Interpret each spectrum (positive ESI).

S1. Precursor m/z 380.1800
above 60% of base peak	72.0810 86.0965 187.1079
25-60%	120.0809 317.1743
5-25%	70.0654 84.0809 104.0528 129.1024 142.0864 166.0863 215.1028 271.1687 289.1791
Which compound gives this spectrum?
Tentatively Asp-Val-Phe, CC(C)C(NC(=O)C(N)CC(=O)O)C(=O)NC(Cc1ccccc1)C(=O)O or a related isomer (C18H25N3O6, [M+H]+). Observed at 2.2 min.
Possible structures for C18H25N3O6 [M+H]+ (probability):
  61% Asp-Val-Phe, CC(C)C(NC(=O)C(N)CC(=O)O)C(=O)NC(Cc1ccccc1)C(=O)O
  39% other
Fragment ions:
  70.0654: C4H8N+
  72.0810: C4H10N+
  84.0809: C5H10N+
  86.0965: C5H12N+
  120.0809: C8H10N+
  129.1024: C6H13N2O+
  142.0864: C7H12NO2+
  166.0863: C9H12NO2+
  187.1079: C8H15N2O3+
  215.1028: C9H15N2O4+
  271.1687: C16H21N3O+•
  289.1791: C16H23N3O2+•
  317.1743: C17H23N3O3+•

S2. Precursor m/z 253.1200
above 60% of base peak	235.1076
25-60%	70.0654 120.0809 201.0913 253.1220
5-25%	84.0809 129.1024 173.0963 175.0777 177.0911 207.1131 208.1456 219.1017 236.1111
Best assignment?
Tentative composition C12H17N2O4+. This spectrum alone may not be enough to confirm it. Observed at 2.4 min.
Possible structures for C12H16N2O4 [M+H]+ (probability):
  11% 3-methyl-2-[(2-pyridin-3-yloxyacetyl)amino]butanoic acid, CC(C)C(NC(=O)COc1cccnc1)C(=O)O
  89% other
Fragment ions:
  70.0654: C4H8N+
  84.0809: C5H10N+
  120.0809: C8H10N+
  129.1024: C6H13N2O+
  177.0911: C11H13O2+ (loss of CH4N2O2)
  207.1131: C11H15N2O2+ (loss of CH2O2)
  235.1076: C12H15N2O3+ (loss of H2O)

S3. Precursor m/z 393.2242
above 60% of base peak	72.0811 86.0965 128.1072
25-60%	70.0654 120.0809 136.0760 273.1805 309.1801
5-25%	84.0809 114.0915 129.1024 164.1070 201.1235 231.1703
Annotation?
Tentative formulas, best first: C17H33N2O8+, score 0.40. Mass differences fit C6H10O5 to 231.1703. Fragments with one fitting formula: 120.0809 C8H10N+, 86.0965 C5H12N+, 84.0809 C5H10N+, 72.0811 C4H10N+, 70.0654 C4H8N+. Often a marker: 120.0809 (phenylalanine immonium), 86.0965 (leucine or isoleucine immonium), 84.0809 (lysine or pipecolate immonium); isomers are possible. Observed at 2.2 min.

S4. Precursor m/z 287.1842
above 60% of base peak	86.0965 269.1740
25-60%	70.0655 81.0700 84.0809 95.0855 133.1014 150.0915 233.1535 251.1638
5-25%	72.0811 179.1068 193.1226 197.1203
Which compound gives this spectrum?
Mass differences fit H2O to 269.1740, 2 H2O to 251.1638, 3 H2O to 233.1535. Fragments with one fitting formula: 133.1014 C10H13+, 95.0855 C7H11+, 86.0965 C5H12N+, 84.0809 C5H10N+, 81.0700 C6H9+, 72.0811 C4H10N+, 70.0655 C4H8N+. Often a marker: 86.0965 (leucine or isoleucine immonium), 84.0809 (lysine or pipecolate immonium), 70.0655 (proline immonium); isomers are possible. Observed at 2.3 min.

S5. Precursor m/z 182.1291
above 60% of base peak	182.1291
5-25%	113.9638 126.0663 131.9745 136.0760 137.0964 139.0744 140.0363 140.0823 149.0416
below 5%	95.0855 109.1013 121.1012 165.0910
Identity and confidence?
Ion C9H16N3O+, likely [M+H]+ of C9H15N3O; structure open. Observed at 2.2 min.
Fragment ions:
  95.0855: C7H11+ (loss of C2H5N3O)
  109.1013: C8H13+ (loss of CH3N3O)
  126.0663: C5H8N3O+ (loss of C4H8)
  136.0760: C8H10NO+ (loss of CH6N2)
  139.0744: C6H9N3O+•
  140.0823: C6H10N3O+ (loss of C3H6)
  182.1291: C9H16N3O+ precursor

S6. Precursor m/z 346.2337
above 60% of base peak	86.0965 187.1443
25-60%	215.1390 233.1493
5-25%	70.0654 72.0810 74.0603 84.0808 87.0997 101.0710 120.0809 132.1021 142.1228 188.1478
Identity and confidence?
Tentatively Thr-Leu-Ile, CCC(C)C(NC(=O)C(CC(C)C)NC(=O)C(N)C(C)O)C(=O)O or a related isomer (C16H31N3O5, [M+H]+). Observed at 2.3 min.
Possible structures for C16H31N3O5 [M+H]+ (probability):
  13% Thr-Ile-Ile, CCC(C)C(NC(=O)C(NC(=O)C(N)C(C)O)C(C)CC)C(=O)O
  7% Thr-Ile-Leu, CCC(C)C(NC(=O)C(N)C(C)O)C(=O)NC(CC(C)C)C(=O)O
  5% Thr-Leu-Ile, CCC(C)C(NC(=O)C(CC(C)C)NC(=O)C(N)C(C)O)C(=O)O
  75% other
Fragment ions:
  70.0654: C4H8N+
  72.0810: C4H10N+
  74.0603: C3H8NO+
  84.0808: C5H10N+
  86.0965: C5H12N+
  101.0710: C4H9N2O+
  120.0809: C8H10N+
  132.1021: C6H14NO2+
  142.1228: C8H16NO+
  187.1443: C9H19N2O2+
  215.1390: C10H19N2O3+
  233.1493: C10H21N2O4+

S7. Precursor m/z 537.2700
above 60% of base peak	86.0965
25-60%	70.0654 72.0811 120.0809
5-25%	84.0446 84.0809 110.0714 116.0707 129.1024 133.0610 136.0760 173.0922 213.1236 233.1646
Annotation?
Fragments with one fitting formula: 120.0809 C8H10N+, 116.0707 C5H10NO2+, 86.0965 C5H12N+, 84.0809 C5H10N+, 84.0446 C4H6NO+, 72.0811 C4H10N+, 70.0654 C4H8N+. Often a marker: 120.0809 (phenylalanine immonium), 86.0965 (leucine or isoleucine immonium), 84.0809 (lysine or pipecolate immonium); isomers are possible. Observed at 2.1 min.

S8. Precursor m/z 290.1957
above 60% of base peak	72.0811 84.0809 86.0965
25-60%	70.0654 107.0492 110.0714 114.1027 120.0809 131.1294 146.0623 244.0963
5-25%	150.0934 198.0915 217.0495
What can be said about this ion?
Tentative composition C14H28NO5+. This spectrum alone may not be enough to confirm it. Observed at 2.3 min.
Fragment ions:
  107.0492: C7H7O+

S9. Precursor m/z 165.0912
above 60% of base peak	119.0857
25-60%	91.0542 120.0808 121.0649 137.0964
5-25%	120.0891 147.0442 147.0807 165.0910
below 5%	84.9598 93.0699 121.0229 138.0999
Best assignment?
Mass differences fit CO to 137.0964, CH2O2 to 119.0857. Fragments with one fitting formula: 120.0808 C8H10N+, 119.0857 C9H11+, 91.0542 C7H7+. Often a marker: 120.0808 (phenylalanine immonium), 91.0542 (benzyl or tropylium); isomers are possible. Observed at 2.4 min.

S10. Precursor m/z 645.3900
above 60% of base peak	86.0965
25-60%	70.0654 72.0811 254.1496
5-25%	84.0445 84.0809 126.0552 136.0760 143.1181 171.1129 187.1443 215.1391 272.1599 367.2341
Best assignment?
Fragments with one fitting formula: 86.0965 C5H12N+, 84.0809 C5H10N+, 84.0445 C4H6NO+, 72.0811 C4H10N+, 70.0654 C4H8N+. Often a marker: 86.0965 (leucine or isoleucine immonium), 84.0445 (glutamate or glutamine fragment), 70.0654 (proline immonium); isomers are possible. Observed at 2.3 min.

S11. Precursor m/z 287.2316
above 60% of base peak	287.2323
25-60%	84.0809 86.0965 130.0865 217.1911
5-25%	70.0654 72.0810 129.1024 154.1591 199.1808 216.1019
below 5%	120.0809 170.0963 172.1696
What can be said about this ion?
Ion C15H31N2O3+, likely [M+H]+ of C15H30N2O3; structure open. Observed at 2.1 min.
Fragment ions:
  70.0654: C4H8N+
  72.0810: C4H10N+
  84.0809: C5H10N+
  86.0965: C5H12N+
  120.0809: C8H10N+
  129.1024: C6H13N2O+
  130.0865: C6H12NO2+
  154.1591: C10H20N+
  172.1696: C10H22NO+
  199.1808: C11H23N2O+ (loss of C4H8O2)
  217.1911: C11H25N2O2+ (loss of C4H6O)
  287.2323: C15H31N2O3+ precursor

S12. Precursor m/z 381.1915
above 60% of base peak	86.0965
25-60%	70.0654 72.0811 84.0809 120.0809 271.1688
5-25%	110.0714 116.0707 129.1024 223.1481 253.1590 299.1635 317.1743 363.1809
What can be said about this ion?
Tentative formulas, best first: C21H25N4O3+, score 0.60. If right, neutral C21H24N4O3, [M+H]+. Assuming C21H25N4O3+: fragments: 363.1809 C21H23N4O2+, 299.1635 C19H23O3+, 271.1688 C18H23O2+, 253.1590 C18H21O+, 223.1481 C17H19+, 129.1024 C6H13N2O+, 120.0809 C8H10N+, 116.0707 C5H10NO2+, 110.0714 C5H8N3+, 86.0965 C5H12N+, 84.0809 C5H10N+, 72.0811 C4H10N+, 70.0654 C4H8N+. Mass differences fit H2O to 363.1809, CH2O2 + H2O to 317.1743. Observed at 2.3 min.

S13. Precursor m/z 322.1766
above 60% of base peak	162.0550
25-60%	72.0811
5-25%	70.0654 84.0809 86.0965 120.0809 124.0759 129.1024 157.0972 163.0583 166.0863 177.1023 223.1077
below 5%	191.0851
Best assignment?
Tentatively Val-Gly-Phe, CC(C)C(N)C(=O)NCC(=O)NC(Cc1ccccc1)C(=O)O or a related isomer (C16H23N3O4, [M+H]+). Observed at 2.1 min.
Possible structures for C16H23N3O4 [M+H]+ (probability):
  33% Val-Gly-Phe, CC(C)C(N)C(=O)NCC(=O)NC(Cc1ccccc1)C(=O)O
  67% other
Fragment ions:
  70.0654: C4H8N+
  72.0811: C4H10N+
  84.0809: C5H10N+
  86.0965: C5H12N+
  120.0809: C8H10N+
  124.0759: C7H10NO+
  129.1024: C6H13N2O+
  157.0972: C7H13N2O2+
  162.0550: C9H8NO2+
  166.0863: C9H12NO2+
  177.1023: C10H13N2O+
  223.1077: C11H15N2O3+ (loss of C5H9NO)

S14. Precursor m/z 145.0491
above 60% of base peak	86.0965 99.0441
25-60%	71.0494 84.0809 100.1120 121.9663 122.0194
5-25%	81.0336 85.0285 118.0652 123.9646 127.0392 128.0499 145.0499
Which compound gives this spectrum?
Mass differences fit H2O to 127.0392, CH2O2 to 99.0441, C2H4O2 to 85.0285, C2H2O3 to 71.0494. Fragments with one fitting formula: 85.0285 C4H5O2+. Observed at 2.3 min.

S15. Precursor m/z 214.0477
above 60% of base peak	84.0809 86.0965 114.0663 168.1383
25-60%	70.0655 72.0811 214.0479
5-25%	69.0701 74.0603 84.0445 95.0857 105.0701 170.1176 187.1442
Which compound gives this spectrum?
Tentative composition C10H9NNaO3+. Another ion of the same compound would help confirm this. Much of the strong signal is not assigned to this ion. Observed at 2.2 min.

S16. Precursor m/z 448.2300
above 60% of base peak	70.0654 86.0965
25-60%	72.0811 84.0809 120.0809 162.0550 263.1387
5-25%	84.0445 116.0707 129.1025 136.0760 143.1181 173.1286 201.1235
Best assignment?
Tentative formulas, best first: C19H34N3O9+, score 0.09. Fragments with one fitting formula: 120.0809 C8H10N+, 116.0707 C5H10NO2+, 86.0965 C5H12N+, 84.0809 C5H10N+, 84.0445 C4H6NO+, 72.0811 C4H10N+, 70.0654 C4H8N+. Often a marker: 120.0809 (phenylalanine immonium), 86.0965 (leucine or isoleucine immonium), 84.0809 (lysine or pipecolate immonium); isomers are possible. Observed at 2.1 min.

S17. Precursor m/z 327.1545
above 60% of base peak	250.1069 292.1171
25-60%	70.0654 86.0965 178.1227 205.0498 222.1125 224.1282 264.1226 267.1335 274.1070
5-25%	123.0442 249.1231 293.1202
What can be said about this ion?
Tentative composition C15H23N2O6+. Observed at 2.4 min.
Fragment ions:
  70.0654: C4H8N+
  86.0965: C5H12N+
  123.0442: C7H7O2+
  178.1227: C11H16NO+
  222.1125: C12H16NO3+
  224.1282: C12H18NO3+
  249.1231: C13H17N2O3+ (loss of C2H6O3)
  250.1069: C13H16NO4+ (loss of C2H7NO2)
  264.1226: C14H18NO4+ (loss of CH5NO2)
  267.1335: C13H19N2O4+ (loss of C2H4O2)
  274.1070: C15H16NO4+ (loss of 2 H2O + NH3)
  292.1171: C15H18NO5+ (loss of H2O + NH3)

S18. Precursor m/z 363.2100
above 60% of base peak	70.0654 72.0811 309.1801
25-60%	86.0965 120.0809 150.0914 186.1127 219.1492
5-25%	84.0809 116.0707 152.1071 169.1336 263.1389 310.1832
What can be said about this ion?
Mass differences fit 3 H2O to 309.1801. Fragments with one fitting formula: 120.0809 C8H10N+, 116.0707 C5H10NO2+, 86.0965 C5H12N+, 84.0809 C5H10N+, 72.0811 C4H10N+, 70.0654 C4H8N+. Often a marker: 120.0809 (phenylalanine immonium), 86.0965 (leucine or isoleucine immonium), 84.0809 (lysine or pipecolate immonium); isomers are possible. Observed at 2.3 min.

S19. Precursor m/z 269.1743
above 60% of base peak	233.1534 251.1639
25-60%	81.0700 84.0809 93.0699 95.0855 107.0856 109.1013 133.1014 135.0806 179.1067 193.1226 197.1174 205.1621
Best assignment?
Mass differences fit H2O to 251.1639, 2 H2O to 233.1534. Fragments with one fitting formula: 133.1014 C10H13+, 109.1013 C8H13+, 107.0856 C8H11+, 95.0855 C7H11+, 93.0699 C7H9+, 84.0809 C5H10N+, 81.0700 C6H9+. Often a marker: 84.0809 (lysine or pipecolate immonium); isomers are possible. Observed at 2.3 min.

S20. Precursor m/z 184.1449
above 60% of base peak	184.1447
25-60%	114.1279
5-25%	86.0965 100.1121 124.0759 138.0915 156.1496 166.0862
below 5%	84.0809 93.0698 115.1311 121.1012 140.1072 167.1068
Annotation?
Tentative composition C9H18N3O+. Observed at 2.1 min.
Possible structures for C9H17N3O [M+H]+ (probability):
  12% CCCCCC1C(=O)N=C(N)N1C (in silico)
  88% other
Fragment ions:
  84.0809: C5H10N+
  86.0965: C5H12N+ (loss of C4H6N2O)
  93.0698: C7H9+ (loss of C2H9N3O)
  100.1121: C6H14N+ (loss of C3H4N2O)
  114.1279: C7H16N+ (loss of C2H2N2O)
  124.0759: C7H10NO+ (loss of C2H8N2)
  138.0915: C8H12NO+ (loss of CH6N2)
  140.1072: C8H14NO+ (loss of CH4N2)
  156.1496: C8H18N3+ (loss of CO)
  184.1447: C9H18N3O+ precursor

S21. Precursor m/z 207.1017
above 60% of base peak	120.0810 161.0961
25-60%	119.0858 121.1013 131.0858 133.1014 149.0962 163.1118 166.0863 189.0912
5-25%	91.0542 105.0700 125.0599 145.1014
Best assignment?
Mass differences fit H2O to 189.0912, CO2 to 163.1118, CH2O2 to 161.0961, C2H2O3 to 133.1014. Fragments with one fitting formula: 145.1014 C11H13+, 133.1014 C10H13+, 131.0858 C10H11+, 119.0858 C9H11+, 105.0700 C8H9+, 91.0542 C7H7+. Often a marker: 91.0542 (benzyl or tropylium); isomers are possible. Observed at 2.4 min.

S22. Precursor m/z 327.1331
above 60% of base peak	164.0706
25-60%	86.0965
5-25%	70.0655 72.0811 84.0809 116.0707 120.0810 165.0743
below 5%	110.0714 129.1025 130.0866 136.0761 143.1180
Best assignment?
Possibly a dimer of the ion at 164.0706. Fragments with one fitting formula: 120.0810 C8H10N+, 116.0707 C5H10NO2+, 86.0965 C5H12N+, 84.0809 C5H10N+, 72.0811 C4H10N+, 70.0655 C4H8N+. Often a marker: 86.0965 (leucine or isoleucine immonium), 70.0655 (proline immonium); isomers are possible. Observed at 2.3 min.

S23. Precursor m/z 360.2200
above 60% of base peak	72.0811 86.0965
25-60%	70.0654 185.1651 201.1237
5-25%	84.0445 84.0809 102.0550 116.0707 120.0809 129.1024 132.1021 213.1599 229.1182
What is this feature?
Fragments with one fitting formula: 120.0809 C8H10N+, 116.0707 C5H10NO2+, 102.0550 C4H8NO2+, 86.0965 C5H12N+, 84.0809 C5H10N+, 84.0445 C4H6NO+, 72.0811 C4H10N+, 70.0654 C4H8N+. Often a marker: 120.0809 (phenylalanine immonium), 86.0965 (leucine or isoleucine immonium), 84.0809 (lysine or pipecolate immonium); isomers are possible. Observed at 2.1 min.

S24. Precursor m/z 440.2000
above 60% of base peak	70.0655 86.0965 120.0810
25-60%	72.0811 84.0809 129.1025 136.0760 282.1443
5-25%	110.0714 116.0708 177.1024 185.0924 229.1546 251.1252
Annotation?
Tentative formulas, best first: C24H30N3O3S+, score 0.37. Fragments with one fitting formula: 120.0810 C8H10N+, 116.0708 C5H10NO2+, 86.0965 C5H12N+, 84.0809 C5H10N+, 72.0811 C4H10N+, 70.0655 C4H8N+. Often a marker: 120.0810 (phenylalanine immonium), 86.0965 (leucine or isoleucine immonium), 84.0809 (lysine or pipecolate immonium); isomers are possible. Observed at 2.1 min.

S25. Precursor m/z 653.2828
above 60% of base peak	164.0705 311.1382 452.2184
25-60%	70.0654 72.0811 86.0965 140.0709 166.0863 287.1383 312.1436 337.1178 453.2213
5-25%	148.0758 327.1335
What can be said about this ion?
Fragments with one fitting formula: 86.0965 C5H12N+, 72.0811 C4H10N+, 70.0654 C4H8N+. Often a marker: 86.0965 (leucine or isoleucine immonium), 70.0654 (proline immonium); isomers are possible. Observed at 2.4 min.

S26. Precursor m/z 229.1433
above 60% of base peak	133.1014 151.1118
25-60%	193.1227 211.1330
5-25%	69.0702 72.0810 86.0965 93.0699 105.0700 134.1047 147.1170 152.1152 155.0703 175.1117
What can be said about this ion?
Mass differences fit H2O to 211.1330, 2 H2O to 193.1227, 3 H2O to 175.1117. Fragments with one fitting formula: 93.0699 C7H9+, 86.0965 C5H12N+, 72.0810 C4H10N+, 69.0702 C5H9+. Often a marker: 86.0965 (leucine or isoleucine immonium); isomers are possible. Observed at 2.4 min.

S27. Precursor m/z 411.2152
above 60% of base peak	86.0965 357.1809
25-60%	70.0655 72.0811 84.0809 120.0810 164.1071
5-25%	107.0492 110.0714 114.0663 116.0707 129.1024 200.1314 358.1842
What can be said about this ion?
Tentative composition C20H31N2O7+. A better scan would help confirm this. Observed at 2.3 min.
Fragment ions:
  70.0655: C4H8N+
  72.0811: C4H10N+
  84.0809: C5H10N+
  86.0965: C5H12N+
  107.0492: C7H7O+
  116.0707: C5H10NO2+
  120.0810: C8H10N+
  129.1024: C6H13N2O+
  164.1071: C10H14NO+
  200.1314: C13H16N2+•
  357.1809: C20H25N2O4+ (loss of 3 H2O)

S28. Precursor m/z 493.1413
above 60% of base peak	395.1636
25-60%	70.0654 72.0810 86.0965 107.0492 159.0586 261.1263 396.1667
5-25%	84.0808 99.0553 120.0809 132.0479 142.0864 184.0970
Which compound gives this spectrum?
Mass differences fit H3PO4 to 395.1636. Fragments with one fitting formula: 120.0809 C8H10N+, 99.0553 C4H7N2O+, 86.0965 C5H12N+, 84.0808 C5H10N+, 72.0810 C4H10N+, 70.0654 C4H8N+. Often a marker: 120.0809 (phenylalanine immonium), 86.0965 (leucine or isoleucine immonium), 70.0654 (proline immonium); isomers are possible. Observed at 2.4 min.

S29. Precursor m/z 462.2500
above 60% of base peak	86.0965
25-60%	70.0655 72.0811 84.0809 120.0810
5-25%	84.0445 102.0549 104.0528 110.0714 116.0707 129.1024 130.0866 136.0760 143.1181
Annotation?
Fragments with one fitting formula: 120.0810 C8H10N+, 116.0707 C5H10NO2+, 102.0549 C4H8NO2+, 86.0965 C5H12N+, 84.0809 C5H10N+, 84.0445 C4H6NO+, 72.0811 C4H10N+, 70.0655 C4H8N+. Often a marker: 120.0810 (phenylalanine immonium), 86.0965 (leucine or isoleucine immonium), 84.0809 (lysine or pipecolate immonium); isomers are possible. Observed at 2.3 min.

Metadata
Organism: Mus musculus
MS platform: Q Exactive
Method: RPLC positive mode Q Exactive
Time: age 10 weeks
Medium: high-fat diet
Health: obstructive sleep apnea model
Material: feces
Treatment: intermittent hypoxia and hypercapnia
Genotype: Ldlr knockout
Study: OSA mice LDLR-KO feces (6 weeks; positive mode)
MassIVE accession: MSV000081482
